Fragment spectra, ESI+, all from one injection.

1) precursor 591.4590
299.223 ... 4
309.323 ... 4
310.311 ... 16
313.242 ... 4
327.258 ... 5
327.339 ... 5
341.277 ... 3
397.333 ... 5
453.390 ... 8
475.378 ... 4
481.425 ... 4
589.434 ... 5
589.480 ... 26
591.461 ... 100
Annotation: Ion formula C34H64NaO6+; adduct and structure open. Observed at 12.0 min.

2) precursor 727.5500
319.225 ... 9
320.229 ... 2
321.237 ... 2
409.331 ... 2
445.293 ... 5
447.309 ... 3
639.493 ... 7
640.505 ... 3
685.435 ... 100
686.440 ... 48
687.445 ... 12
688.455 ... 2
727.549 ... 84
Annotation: Ion formula probably C43H76NaO7+. A better scan would help confirm this. Some main peaks are unassigned, so the spectrum may be mixed. Observed at 11.8 min.

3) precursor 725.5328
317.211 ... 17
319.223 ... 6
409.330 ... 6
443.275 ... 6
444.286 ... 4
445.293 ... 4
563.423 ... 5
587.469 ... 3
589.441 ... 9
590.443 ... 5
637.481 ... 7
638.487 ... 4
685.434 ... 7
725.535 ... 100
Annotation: Ion formula probably C43H74NaO7+. A better scan would help confirm this. Observed at 11.6 min.

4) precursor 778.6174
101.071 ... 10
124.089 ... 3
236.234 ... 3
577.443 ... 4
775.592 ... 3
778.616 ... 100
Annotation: Ion formula probably C44H85NNaO8+. Observed at 11.7 min.

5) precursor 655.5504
123.116 ... 7
237.220 ... 15
355.285 ... 35 <C21H39O4+>
356.286 ... 9
381.299 ... 52
382.304 ... 18
383.317 ... 100 <C23H43O4+>
384.317 ... 22
409.331 ... 10 <C25H45O4+>
549.488 ... 37 <C35H65O4+>
550.492 ... 14
565.479 ... 11
566.492 ... 8
653.474 ... 17
Annotation: Ion formula probably C39H75O7+. Observed at 11.7 min.

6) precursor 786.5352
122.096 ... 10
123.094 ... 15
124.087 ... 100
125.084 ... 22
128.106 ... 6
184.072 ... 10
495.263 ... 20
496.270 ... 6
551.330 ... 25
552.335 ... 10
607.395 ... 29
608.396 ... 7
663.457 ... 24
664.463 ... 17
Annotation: Low-mass fragments fit 124.087 C6H10N3+, 122.096 C8H12N+. Formula: undetermined. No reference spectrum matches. Observed at 11.8 min.

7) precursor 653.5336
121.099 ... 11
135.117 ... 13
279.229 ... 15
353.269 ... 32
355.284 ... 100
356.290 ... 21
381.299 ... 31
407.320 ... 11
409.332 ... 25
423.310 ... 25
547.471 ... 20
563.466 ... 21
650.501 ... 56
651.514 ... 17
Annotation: Low-mass fragments fit 135.117 C10H15+. Formula: undetermined. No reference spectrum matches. Observed at 11.2 min.

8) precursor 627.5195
99.081 ... 13 <C6H11O+>
155.143 ... 27 <C10H19O+>
327.254 ... 100 <C19H35O4+>
328.257 ... 20
355.285 ... 76 <C21H39O4+>
356.289 ... 18
409.328 ... 23
410.338 ... 12
437.363 ... 48 <C27H49O4+>
465.396 ... 28 <C29H53O4+>
493.426 ... 46 <C31H57O4+>
494.432 ... 13
509.420 ... 22 <C31H57O5+>
624.034 ... 19
Annotation: Ion formula probably C37H71O7+. Observed at 11.1 min.

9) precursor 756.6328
184.075 ... 6
224.237 ... 8 <C15H30N+>
236.237 ... 100 <C16H30N+>
237.242 ... 28
254.246 ... 13
264.269 ... 16 <C18H34N+>
558.564 ... 9
559.560 ... 6
576.571 ... 24 <C38H74NO2+>
577.573 ... 10
738.629 ... 10
739.626 ... 6
753.564 ... 32
754.576 ... 18
Annotation: Likely the lipid HexCer 38:1;O2 (C44H85NO8, [M+H]+). Confidence 0.80. Observed at 11.7 min.

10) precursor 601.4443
155.142 ... 5 <C10H19O+>
299.223 ... 17 <C17H31O4+>
300.225 ... 3
303.234 ... 2
321.205 ... 8 <C17H30NaO4+>
322.205 ... 2
407.318 ... 9
409.332 ... 2 <C25H45O4+>
429.296 ... 6
491.411 ... 14 <C31H55O4+>
492.416 ... 6
513.393 ... 8
514.401 ... 4 <C31H55NaO4+•>
601.445 ... 100 <C35H62NaO6+ precursor>
Annotation: Ion formula probably C35H62NaO6+. Observed at 11.4 min.

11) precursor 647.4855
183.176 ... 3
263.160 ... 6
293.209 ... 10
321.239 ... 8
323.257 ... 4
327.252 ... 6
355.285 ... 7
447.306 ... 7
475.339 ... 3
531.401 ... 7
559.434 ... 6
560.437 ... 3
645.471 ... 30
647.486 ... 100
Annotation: Ion formula probably C37H68NaO7+. A better scan would help confirm this. Observed at 11.1 min.

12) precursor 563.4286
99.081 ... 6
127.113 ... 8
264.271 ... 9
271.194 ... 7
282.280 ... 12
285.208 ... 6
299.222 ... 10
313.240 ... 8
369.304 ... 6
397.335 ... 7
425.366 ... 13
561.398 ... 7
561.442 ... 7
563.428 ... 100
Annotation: Ion formula C32H60NaO6+; adduct and structure open. A better scan would help confirm this. Observed at 11.5 min.

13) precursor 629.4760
151.153 ... 2
183.172 ... 3
325.239 ... 2 <C19H33O4+>
327.252 ... 12 <C17H36NaO4+>
328.257 ... 2
349.235 ... 6 <C19H34NaO4+>
407.315 ... 10 <C23H44NaO4+>
408.322 ... 2
409.329 ... 3 <C23H46NaO4+>
429.294 ... 6
519.443 ... 15 <C33H59O4+>
520.446 ... 5
541.421 ... 6
629.475 ... 100 <C37H66NaO6+ precursor>
Annotation: Ion formula probably C37H66NaO6+. Observed at 11.9 min.

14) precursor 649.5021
155.068 ... 10 <C6H12NaO3+>
183.175 ... 7 <C12H23O+>
299.221 ... 5 <C17H31O4+>
327.255 ... 6
355.282 ... 5 <C19H40NaO4+>
393.266 ... 8
421.297 ... 6
449.326 ... 3
495.441 ... 19 <C31H59O4+>
496.445 ... 9
517.423 ... 18 <C31H58NaO4+>
518.420 ... 5
647.491 ... 7
649.502 ... 100 <C37H70NaO7+ precursor>
Annotation: Ion formula probably C37H70NaO7+. Observed at 11.9 min.

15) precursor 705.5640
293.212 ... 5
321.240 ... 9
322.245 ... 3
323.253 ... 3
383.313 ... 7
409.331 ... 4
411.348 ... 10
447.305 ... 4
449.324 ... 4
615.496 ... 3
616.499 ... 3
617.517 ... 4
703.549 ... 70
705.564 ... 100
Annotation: Ion formula probably C41H78NaO7+. A better scan would help confirm this. Observed at 12.4 min.

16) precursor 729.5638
293.210 ... 4 <C16H30NaO3+>
319.225 ... 1 <C18H32NaO3+>
321.241 ... 11 <C18H34NaO3+>
322.243 ... 2
409.329 ... 2 <C23H46NaO4+>
447.309 ... 8 <C25H44NaO5+>
448.312 ... 2
613.479 ... 2
641.510 ... 5
642.517 ... 2
685.439 ... 2
686.443 ... 2
727.548 ... 5
729.564 ... 100 <C43H78NaO7+ precursor>
Annotation: Ion formula probably C43H78NaO7+. Observed at 12.2 min.

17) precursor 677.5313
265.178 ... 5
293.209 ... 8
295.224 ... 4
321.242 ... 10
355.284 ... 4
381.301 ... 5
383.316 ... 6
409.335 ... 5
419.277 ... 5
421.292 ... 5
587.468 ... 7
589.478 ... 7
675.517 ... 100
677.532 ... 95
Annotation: Ion formula probably C39H74NaO7+. Observed at 11.7 min.

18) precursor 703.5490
293.210 ... 4 <C16H30NaO3+>
321.240 ... 13 <C18H34NaO3+>
322.244 ... 3
383.315 ... 3 <C23H43O4+>
411.349 ... 2
425.329 ... 1
447.308 ... 10 <C25H44NaO5+>
448.311 ... 3
587.465 ... 3 <C35H64NaO5+>
589.475 ... 1
615.498 ... 5
616.501 ... 2
701.532 ... 4
703.548 ... 100 <C41H76NaO7+ precursor>
Annotation: Ion formula probably C41H76NaO7+. Observed at 12.2 min.

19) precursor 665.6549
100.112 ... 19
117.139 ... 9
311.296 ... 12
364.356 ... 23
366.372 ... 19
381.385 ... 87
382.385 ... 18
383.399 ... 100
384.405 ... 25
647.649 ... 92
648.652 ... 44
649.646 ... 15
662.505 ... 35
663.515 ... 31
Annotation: Likely formula C42H84N2O3 ([M+H]+, ion C42H85N2O3+). Observed at 11.3 min.

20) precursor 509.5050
226.217 ... 22 <C14H28NO+>
227.215 ... 6
253.263 ... 14
254.248 ... 98 <C16H32NO+>
255.249 ... 16
271.275 ... 11 <C16H35N2O+>
281.296 ... 10 <C18H37N2+>
282.278 ... 100
283.284 ... 20
299.305 ... 9 <C18H39N2O+>
310.310 ... 35 <C20H40NO+>
311.317 ... 7
327.336 ... 9
509.500 ... 9 <C32H65N2O2+ precursor>
Annotation: Ion formula C32H65N2O2+; adduct and structure open. Likely class: Fatty Acyls. Confidence 0.99. Observed at 11.2 min.

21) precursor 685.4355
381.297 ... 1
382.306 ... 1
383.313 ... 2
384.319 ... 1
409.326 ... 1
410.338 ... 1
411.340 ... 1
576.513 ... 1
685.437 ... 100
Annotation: Ion formula C42H63NaO4P+; adduct and structure open. Another ion of the same compound would help confirm this. Observed at 11.8 min.

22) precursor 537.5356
281.296 ... 12 <C18H37N2+>
282.280 ... 100 <C18H36NO+>
283.282 ... 20
299.306 ... 22 <C18H39N2O+>
300.309 ... 5
537.534 ... 3 <C34H69N2O2+ precursor>
Annotation: [M+H]+ of C34H68N2O2; a weak lead is N-[2-(hexadecanoylamino)ethyl]hexadecanamide, CCCCCCCCCCCCCCCC(=O)NCCNC(=O)CCCCCCCCCCCCCCC or something close to it. Likely class: Fatty Acyls. Confidence 0.68. Observed at 12.0 min.
Chance of each structure for C34H68N2O2 [M+H]+: 0.68 N-[2-(hexadecanoylamino)ethyl]hexadecanamide, CCCCCCCCCCCCCCCC(=O)NCCNC(=O)CCCCCCCCCCCCCCC; 0.32 not listed

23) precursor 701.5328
293.209 ... 10 <C16H30NaO3+>
294.212 ... 1
319.224 ... 3
321.238 ... 2
383.315 ... 1
397.294 ... 1
409.333 ... 3 <C25H45O4+>
419.278 ... 7 <C23H40NaO5+>
420.280 ... 1
585.449 ... 1 <C35H62NaO5+>
613.482 ... 5
614.483 ... 3
699.516 ... 6
701.533 ... 100 <C41H74NaO7+ precursor>
Annotation: Ion formula probably C41H74NaO7+. Observed at 11.6 min.

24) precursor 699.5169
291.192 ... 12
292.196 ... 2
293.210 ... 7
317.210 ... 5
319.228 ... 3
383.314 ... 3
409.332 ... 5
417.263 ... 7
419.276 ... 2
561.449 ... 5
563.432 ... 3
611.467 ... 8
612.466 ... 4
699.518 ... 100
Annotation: Formula: undetermined. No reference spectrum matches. Observed at 11.4 min.

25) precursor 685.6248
105.070 ... 9 <C8H9+>
355.296 ... 6 <C20H39N2O3+>
384.327 ... 62 <C26H42NO+>
385.329 ... 16
386.342 ... 100 <C26H44NO+>
387.346 ... 28
388.351 ... 4
401.353 ... 26 <C26H45N2O+>
402.356 ... 8
403.368 ... 21 <C26H47N2O+>
404.373 ... 6
547.471 ... 3
667.614 ... 26 <C44H79N2O2+ (H2O lost)>
668.615 ... 12
Annotation: Ion formula probably C44H81N2O3+. Confidence 0.59. Observed at 11.1 min.
Chance of each structure for C44H80N2O3 [M+H]+: 0.26 CCCCCCCCCCCCCCCCCC(=O)NCc1cccc(CNC(=O)CCCCCCCCCCC(O)CCCCCC)c1; 0.74 not listed

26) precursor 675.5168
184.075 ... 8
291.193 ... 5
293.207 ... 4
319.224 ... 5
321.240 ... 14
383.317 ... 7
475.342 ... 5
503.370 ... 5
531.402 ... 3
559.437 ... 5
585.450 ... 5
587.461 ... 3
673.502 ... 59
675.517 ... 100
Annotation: Ion formula probably C39H72NaO7+. A better scan would help confirm this. Observed at 11.5 min.

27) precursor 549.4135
99.081 ... 6 <C6H11O+>
127.112 ... 4 <C8H15O+>
298.347 ... 5
299.222 ... 11 <C17H31O4+>
321.206 ... 5
327.253 ... 17 <C19H35O4+>
349.239 ... 6
355.284 ... 9 <C21H39O4+>
377.267 ... 6 <C21H38NaO4+>
383.316 ... 5 <C23H43O4+>
411.346 ... 23
412.351 ... 6
433.332 ... 9
549.413 ... 100 <C31H58NaO6+ precursor>
Annotation: Ion formula probably C31H58NaO6+. Observed at 11.2 min.

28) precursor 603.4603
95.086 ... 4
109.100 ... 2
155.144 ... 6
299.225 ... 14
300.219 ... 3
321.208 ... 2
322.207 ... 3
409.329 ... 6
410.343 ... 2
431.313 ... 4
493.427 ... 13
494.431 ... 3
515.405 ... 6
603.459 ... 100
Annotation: Ion formula C35H64NaO6+; adduct and structure open. Observed at 11.9 min.

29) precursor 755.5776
317.210 ... 2 <C18H30NaO3+>
319.225 ... 15 <C18H32NaO3+>
320.229 ... 2
321.241 ... 3 <C18H34NaO3+>
437.359 ... 2 <C25H50NaO4+>
471.309 ... 2 <C27H44NaO5+>
473.325 ... 7 <C27H46NaO5+>
475.340 ... 2 <C27H48NaO5+>
605.471 ... 3
617.476 ... 2 <C36H66NaO6+>
639.495 ... 6 <C39H68NaO5+>
640.500 ... 5
753.557 ... 5
755.580 ... 100 <C45H80NaO7+ precursor>
Annotation: Ion formula probably C45H80NaO7+. Observed at 12.3 min.

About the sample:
Source given for the study: food metagenome
Acquired on: maXis
Study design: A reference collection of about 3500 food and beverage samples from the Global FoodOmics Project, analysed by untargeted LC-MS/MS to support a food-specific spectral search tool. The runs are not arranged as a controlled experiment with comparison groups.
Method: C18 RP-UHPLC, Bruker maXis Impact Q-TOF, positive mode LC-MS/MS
Extract: ethanol
Material: food and beverage
Project: Global Foodomics dataset 3500
Keywords: food
